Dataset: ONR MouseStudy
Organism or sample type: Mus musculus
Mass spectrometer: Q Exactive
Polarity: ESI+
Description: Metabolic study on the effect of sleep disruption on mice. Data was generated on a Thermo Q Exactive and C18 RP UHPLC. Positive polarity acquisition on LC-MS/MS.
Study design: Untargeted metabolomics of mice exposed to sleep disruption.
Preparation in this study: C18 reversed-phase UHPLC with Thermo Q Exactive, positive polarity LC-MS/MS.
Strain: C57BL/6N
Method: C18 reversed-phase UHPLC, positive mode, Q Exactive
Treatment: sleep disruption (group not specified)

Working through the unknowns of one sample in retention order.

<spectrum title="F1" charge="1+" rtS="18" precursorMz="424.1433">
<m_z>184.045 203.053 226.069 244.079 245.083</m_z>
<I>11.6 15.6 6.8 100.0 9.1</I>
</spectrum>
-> Tentative composition C14H27NNaO12+. Another ion of the same compound would help confirm this. Estimated probability 0.60.
Peak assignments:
184.045 = C4H10NO7+
203.053 = C6H12NaO6+
226.069 = C8H13NNaO5+
244.079 = C8H15NNaO6+

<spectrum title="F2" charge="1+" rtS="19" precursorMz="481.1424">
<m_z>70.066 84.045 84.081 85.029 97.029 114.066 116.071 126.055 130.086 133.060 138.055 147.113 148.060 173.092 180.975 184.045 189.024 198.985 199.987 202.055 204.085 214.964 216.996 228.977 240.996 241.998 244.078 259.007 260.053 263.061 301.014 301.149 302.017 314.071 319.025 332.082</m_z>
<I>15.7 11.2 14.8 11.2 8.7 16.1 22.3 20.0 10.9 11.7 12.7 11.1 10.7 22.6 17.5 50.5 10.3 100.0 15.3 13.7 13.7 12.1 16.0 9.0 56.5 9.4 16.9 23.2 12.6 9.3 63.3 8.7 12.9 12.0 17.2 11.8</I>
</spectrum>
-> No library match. Formula: undetermined. Low-mass fragments fit 173.092 C7H13N2O3+, 147.113 C6H15N2O2+, 138.055 C7H8NO2+, 130.086 C6H12NO2+, 126.055 C6H8NO2+, 116.071 C5H10NO2+, 114.066 C4H8N3O+, 97.029 C5H5O2+, 85.029 C4H5O2+, 84.081 C5H10N+, 84.045 C4H6NO+, 70.066 C4H8N+. Possible markers: 70.066 (proline immonium).

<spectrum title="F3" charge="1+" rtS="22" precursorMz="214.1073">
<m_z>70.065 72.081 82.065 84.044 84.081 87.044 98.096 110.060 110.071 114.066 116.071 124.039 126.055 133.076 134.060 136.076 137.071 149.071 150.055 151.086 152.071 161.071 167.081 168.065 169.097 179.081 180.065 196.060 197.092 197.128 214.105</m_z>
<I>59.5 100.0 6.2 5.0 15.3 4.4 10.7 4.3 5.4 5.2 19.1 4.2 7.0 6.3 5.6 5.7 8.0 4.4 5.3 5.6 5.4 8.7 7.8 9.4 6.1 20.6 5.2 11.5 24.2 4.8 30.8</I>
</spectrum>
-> C10H16NO4+; most likely C10H15NO4 as [M+H]+. No structure assigned. Estimated probability 0.89.
Peak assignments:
70.065 = C4H8N+
72.081 = C4H10N+
82.065 = C5H8N+
84.044 = C4H6NO+
84.081 = C5H10N+
87.044 = C4H7O2+
98.096 = C6H12N+
110.060 = C6H8NO+
116.071 = C5H10NO2+
124.039 = C6H6NO2+
126.055 = C6H8NO2+
134.060 = C8H8NO+
136.076 = C8H10NO+
150.055 = C8H8NO2+
152.071 = C8H10NO2+
168.065 = C8H10NO3+
180.065 = C9H10NO3+
214.105 = precursor

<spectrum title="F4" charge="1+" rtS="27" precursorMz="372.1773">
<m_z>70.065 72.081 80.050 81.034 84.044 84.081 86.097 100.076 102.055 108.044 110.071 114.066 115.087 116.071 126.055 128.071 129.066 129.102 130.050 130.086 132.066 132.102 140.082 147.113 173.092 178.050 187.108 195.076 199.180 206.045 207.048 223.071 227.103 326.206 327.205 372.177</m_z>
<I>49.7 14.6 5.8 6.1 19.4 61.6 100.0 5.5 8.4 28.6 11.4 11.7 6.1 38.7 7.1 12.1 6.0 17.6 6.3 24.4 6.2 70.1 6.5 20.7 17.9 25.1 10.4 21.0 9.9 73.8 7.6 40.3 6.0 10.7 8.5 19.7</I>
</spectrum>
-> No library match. Formula: undetermined. Low-mass fragments fit 173.092 C7H13N2O3+, 147.113 C6H15N2O2+, 140.082 C6H10N3O+, 132.102 C6H14NO2+, 132.066 C5H10NO3+, 130.086 C6H12NO2+, 130.050 C5H8NO3+, 129.066 C5H9N2O2+, 128.071 C6H10NO2+, 126.055 C6H8NO2+, 116.071 C5H10NO2+, 115.087 C5H11N2O+, 102.055 C4H8NO2+, 100.076 C5H10NO+, 86.097 C5H12N+, 84.081 C5H10N+, 84.044 C4H6NO+, 81.034 C5H5O+, 80.050 C5H6N+, 72.081 C4H10N+, 70.065 C4H8N+. Possible markers: 86.097 (leucine or isoleucine immonium), 84.081 (lysine or pipecolate immonium), 84.044 (glutamate or glutamine fragment).

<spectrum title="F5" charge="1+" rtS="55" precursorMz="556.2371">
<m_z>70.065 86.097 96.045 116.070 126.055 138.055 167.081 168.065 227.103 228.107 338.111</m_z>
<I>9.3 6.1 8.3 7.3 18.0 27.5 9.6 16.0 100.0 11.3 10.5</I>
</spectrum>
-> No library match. Formula: undetermined. Low-mass fragments fit 126.055 C6H8NO2+, 116.070 C5H10NO2+, 96.045 C5H6NO+, 86.097 C5H12N+, 70.065 C4H8N+.

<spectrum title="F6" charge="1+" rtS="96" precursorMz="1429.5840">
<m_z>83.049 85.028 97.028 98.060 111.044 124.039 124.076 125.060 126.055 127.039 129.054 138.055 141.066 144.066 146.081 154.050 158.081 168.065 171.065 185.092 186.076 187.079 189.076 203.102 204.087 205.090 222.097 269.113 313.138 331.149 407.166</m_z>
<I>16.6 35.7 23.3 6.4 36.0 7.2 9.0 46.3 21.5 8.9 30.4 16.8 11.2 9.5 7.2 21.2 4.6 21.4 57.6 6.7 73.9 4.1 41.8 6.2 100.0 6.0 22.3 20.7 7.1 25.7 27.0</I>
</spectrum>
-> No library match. Formula: undetermined. Low-mass fragments fit 154.050 C7H8NO3+, 146.081 C6H12NO3+, 144.066 C6H10NO3+, 141.066 C6H9N2O2+, 138.055 C7H8NO2+, 127.039 C6H7O3+, 126.055 C6H8NO2+, 98.060 C5H8NO+, 97.028 C5H5O2+, 85.028 C4H5O2+, 83.049 C5H7O+.

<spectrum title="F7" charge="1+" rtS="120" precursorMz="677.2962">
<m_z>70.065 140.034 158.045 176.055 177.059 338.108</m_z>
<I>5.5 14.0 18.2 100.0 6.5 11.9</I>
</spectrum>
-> Tentative composition C26H49N2O18+. Another ion of the same compound would help confirm this. Estimated probability 0.71.
Peak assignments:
70.065 = C4H8N+
140.034 = C6H6NO3+
158.045 = C6H8NO4+
176.055 = C6H10NO5+
338.108 = C12H20NO10+

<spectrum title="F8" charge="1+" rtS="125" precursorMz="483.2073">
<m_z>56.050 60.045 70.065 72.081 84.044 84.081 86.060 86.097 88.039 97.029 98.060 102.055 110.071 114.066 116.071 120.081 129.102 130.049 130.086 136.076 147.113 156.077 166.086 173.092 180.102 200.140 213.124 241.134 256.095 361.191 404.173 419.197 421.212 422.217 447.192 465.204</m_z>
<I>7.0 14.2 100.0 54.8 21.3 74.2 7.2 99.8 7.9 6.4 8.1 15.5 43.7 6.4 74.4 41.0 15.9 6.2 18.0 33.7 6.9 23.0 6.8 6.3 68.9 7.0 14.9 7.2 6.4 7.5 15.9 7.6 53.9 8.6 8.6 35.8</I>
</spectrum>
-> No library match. Ranked ion formulas (unconfirmed): C21H31N4O9+ (83% of fragment height). Low-mass fragments fit 173.092 C7H13N2O3+, 147.113 C6H15N2O2+, 136.076 C8H10NO+, 130.049 C5H8NO3+, 120.081 C8H10N+, 116.071 C5H10NO2+, 114.066 C4H8N3O+, 110.071 C5H8N3+, 102.055 C4H8NO2+, 98.060 C5H8NO+, 97.029 C5H5O2+, 88.039 C3H6NO2+, 86.097 C5H12N+, 86.060 C4H8NO+, 84.081 C5H10N+, 84.044 C4H6NO+, 72.081 C4H10N+, 70.065 C4H8N+, 60.045 C2H6NO+, 56.050 C3H6N+. Possible markers: 136.076 (tyrosine immonium), 120.081 (phenylalanine immonium), 110.071 (histidine immonium).

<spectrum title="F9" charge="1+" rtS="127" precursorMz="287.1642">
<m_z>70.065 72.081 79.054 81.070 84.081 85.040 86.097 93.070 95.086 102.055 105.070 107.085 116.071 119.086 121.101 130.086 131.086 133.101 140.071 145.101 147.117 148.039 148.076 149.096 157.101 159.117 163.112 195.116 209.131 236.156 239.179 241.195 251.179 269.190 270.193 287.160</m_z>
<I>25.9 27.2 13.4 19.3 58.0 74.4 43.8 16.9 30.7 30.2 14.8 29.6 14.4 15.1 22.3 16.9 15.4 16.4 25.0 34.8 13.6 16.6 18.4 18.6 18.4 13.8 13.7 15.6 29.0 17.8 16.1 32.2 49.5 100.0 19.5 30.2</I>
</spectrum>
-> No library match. Formula: undetermined. Low-mass fragments fit 159.117 C12H15+, 157.101 C12H13+, 149.096 C10H13O+, 147.117 C11H15+, 145.101 C11H13+, 131.086 C10H11+, 119.086 C9H11+, 107.085 C8H11+, 105.070 C8H9+, 95.086 C7H11+, 93.070 C7H9+, 86.097 C5H12N+, 85.040 C3H5N2O+, 84.081 C5H10N+, 81.070 C6H9+, 79.054 C6H7+, 72.081 C4H10N+, 70.065 C4H8N+. Possible markers: 86.097 (leucine or isoleucine immonium), 84.081 (lysine or pipecolate immonium), 70.065 (proline immonium).

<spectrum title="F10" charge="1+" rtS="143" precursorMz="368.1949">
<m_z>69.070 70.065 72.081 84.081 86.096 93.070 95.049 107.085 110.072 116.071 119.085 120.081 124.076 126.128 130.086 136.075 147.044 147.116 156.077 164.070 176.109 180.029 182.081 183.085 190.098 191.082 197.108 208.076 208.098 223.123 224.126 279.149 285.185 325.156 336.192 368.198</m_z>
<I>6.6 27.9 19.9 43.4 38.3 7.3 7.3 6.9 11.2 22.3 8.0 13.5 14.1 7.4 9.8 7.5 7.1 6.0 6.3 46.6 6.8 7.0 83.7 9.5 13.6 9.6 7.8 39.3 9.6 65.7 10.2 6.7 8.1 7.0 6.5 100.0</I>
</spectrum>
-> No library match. Formula: undetermined. Low-mass fragments fit 156.077 C6H10N3O2+, 126.128 C8H16N+, 124.076 C7H10NO+, 120.081 C8H10N+, 119.085 C9H11+, 116.071 C5H10NO2+, 107.085 C8H11+, 95.049 C6H7O+, 93.070 C7H9+, 86.096 C5H12N+, 84.081 C5H10N+, 72.081 C4H10N+, 70.065 C4H8N+, 69.070 C5H9+. Possible markers: 120.081 (phenylalanine immonium), 86.096 (leucine or isoleucine immonium), 84.081 (lysine or pipecolate immonium).

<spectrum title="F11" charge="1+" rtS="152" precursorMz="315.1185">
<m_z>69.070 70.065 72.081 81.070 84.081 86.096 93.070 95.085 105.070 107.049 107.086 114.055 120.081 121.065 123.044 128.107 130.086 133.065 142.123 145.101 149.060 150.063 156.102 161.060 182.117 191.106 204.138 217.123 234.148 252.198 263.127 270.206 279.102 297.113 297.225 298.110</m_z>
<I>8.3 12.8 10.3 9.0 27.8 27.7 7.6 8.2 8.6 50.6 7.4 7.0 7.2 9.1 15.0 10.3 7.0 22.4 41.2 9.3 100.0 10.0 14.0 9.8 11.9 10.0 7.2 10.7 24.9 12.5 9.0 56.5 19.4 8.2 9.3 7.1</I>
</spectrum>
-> Tentative composition C13H19N2O7+. The call may need more than this one scan. Estimated probability 0.53.
Peak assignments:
69.070 = C5H9+
70.065 = C4H8N+
72.081 = C4H10N+
81.070 = C6H9+
84.081 = C5H10N+
86.096 = C5H12N+
93.070 = C7H9+
95.085 = C7H11+
105.070 = C8H9+
107.049 = C7H7O+
107.086 = C8H11+
114.055 = C5H8NO2+
120.081 = C8H10N+
121.065 = C8H9O+
123.044 = C7H7O2+
128.107 = C7H14NO+
130.086 = C6H12NO2+
133.065 = C9H9O+
142.123 = C8H16NO+
145.101 = C11H13+
149.060 = C9H9O2+
156.102 = C8H14NO2+
161.060 = C10H9O2+
182.117 = C10H16NO2+
191.106 = C12H15O2+

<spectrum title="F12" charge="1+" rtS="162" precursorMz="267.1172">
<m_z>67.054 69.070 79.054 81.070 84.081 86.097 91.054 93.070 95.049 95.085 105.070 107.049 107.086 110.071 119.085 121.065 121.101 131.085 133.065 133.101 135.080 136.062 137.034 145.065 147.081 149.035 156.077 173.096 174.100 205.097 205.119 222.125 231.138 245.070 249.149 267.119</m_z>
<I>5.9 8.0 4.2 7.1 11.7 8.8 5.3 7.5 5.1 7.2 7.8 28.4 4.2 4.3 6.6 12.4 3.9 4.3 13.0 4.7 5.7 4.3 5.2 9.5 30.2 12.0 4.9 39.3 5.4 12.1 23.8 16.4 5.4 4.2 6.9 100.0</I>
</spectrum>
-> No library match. Formula: undetermined. Low-mass fragments fit 131.085 C10H11+, 121.065 C8H9O+, 119.085 C9H11+, 110.071 C5H8N3+, 107.086 C8H11+, 107.049 C7H7O+, 105.070 C8H9+, 95.085 C7H11+, 93.070 C7H9+, 91.054 C7H7+, 86.097 C5H12N+, 84.081 C5H10N+, 81.070 C6H9+, 79.054 C6H7+, 69.070 C5H9+, 67.054 C5H7+. Possible markers: 86.097 (leucine or isoleucine immonium), 84.081 (lysine or pipecolate immonium).

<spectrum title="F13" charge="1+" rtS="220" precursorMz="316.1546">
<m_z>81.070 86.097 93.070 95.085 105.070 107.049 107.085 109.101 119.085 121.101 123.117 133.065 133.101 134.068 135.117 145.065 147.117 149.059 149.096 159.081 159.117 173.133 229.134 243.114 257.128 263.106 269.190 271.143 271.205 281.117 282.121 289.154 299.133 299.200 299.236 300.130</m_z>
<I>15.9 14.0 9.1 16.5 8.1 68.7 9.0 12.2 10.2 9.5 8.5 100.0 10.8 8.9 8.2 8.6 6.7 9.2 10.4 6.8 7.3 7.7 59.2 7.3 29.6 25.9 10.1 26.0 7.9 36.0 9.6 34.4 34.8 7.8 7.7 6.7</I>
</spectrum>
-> Tentatively Enterolactone, O=C1OCC(Cc2cccc(O)c2)C1Cc1cccc(O)c1 (C18H18O4, [M+NH4]+). Estimated probability 0.57.
Ranked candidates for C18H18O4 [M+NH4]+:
57% Enterolactone, O=C1OCC(Cc2cccc(O)c2)C1Cc1cccc(O)c1
9% 4,4-bis[(3-hydroxyphenyl)methyl]oxolan-2-one, O=C1CC(Cc2cccc(O)c2)(Cc2cccc(O)c2)CO1
34% other
Peak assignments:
81.070 = C6H9+
93.070 = C7H9+
95.085 = C7H11+
105.070 = C8H9+
107.049 = C7H7O+
107.085 = C8H11+
109.101 = C8H13+
119.085 = C9H11+
123.117 = C9H15+
133.065 = C9H9O+
135.117 = C10H15+
145.065 = C10H9O+
147.117 = C11H15+
149.059 = C9H9O2+
149.096 = C10H13O+
159.081 = C11H11O+
159.117 = C12H15+
173.133 = C13H17+
263.106 = C18H15O2+
281.117 = C18H17O3+

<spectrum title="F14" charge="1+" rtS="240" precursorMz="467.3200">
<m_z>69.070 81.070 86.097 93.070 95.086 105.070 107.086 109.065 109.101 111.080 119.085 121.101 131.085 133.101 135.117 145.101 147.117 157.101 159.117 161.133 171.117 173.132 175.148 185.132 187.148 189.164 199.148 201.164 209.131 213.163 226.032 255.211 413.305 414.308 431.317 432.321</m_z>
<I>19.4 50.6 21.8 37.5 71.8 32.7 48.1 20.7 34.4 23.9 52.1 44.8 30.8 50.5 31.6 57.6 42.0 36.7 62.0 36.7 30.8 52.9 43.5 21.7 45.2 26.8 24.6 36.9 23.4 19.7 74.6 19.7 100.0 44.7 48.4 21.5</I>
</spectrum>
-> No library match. Formula: undetermined. Low-mass fragments fit 173.132 C13H17+, 171.117 C13H15+, 161.133 C12H17+, 159.117 C12H15+, 157.101 C12H13+, 147.117 C11H15+, 145.101 C11H13+, 135.117 C10H15+, 131.085 C10H11+, 119.085 C9H11+, 109.101 C8H13+, 109.065 C7H9O+, 107.086 C8H11+, 105.070 C8H9+, 95.086 C7H11+, 93.070 C7H9+, 86.097 C5H12N+, 81.070 C6H9+, 69.070 C5H9+. Possible markers: 86.097 (leucine or isoleucine immonium).

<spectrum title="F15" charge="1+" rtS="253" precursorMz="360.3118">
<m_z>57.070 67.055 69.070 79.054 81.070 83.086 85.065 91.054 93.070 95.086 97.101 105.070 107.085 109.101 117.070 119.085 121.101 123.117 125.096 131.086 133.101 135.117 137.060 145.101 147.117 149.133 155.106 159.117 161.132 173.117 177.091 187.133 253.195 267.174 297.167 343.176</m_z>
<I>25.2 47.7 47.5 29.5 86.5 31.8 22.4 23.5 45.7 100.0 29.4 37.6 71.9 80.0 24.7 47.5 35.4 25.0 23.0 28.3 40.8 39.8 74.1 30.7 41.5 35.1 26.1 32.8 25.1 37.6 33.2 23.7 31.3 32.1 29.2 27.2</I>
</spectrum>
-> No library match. Ranked ion formulas (unconfirmed): C20H42NO4+ (96% of fragment height). Low-mass fragments fit 159.117 C12H15+, 149.133 C11H17+, 147.117 C11H15+, 145.101 C11H13+, 135.117 C10H15+, 131.086 C10H11+, 125.096 C8H13O+, 123.117 C9H15+, 119.085 C9H11+, 117.070 C9H9+, 109.101 C8H13+, 107.085 C8H11+, 105.070 C8H9+, 97.101 C7H13+, 95.086 C7H11+, 93.070 C7H9+, 91.054 C7H7+, 85.065 C5H9O+, 83.086 C6H11+, 81.070 C6H9+, 79.054 C6H7+, 69.070 C5H9+, 67.055 C5H7+, 57.070 C4H9+. Possible markers: 91.054 (benzyl or tropylium).
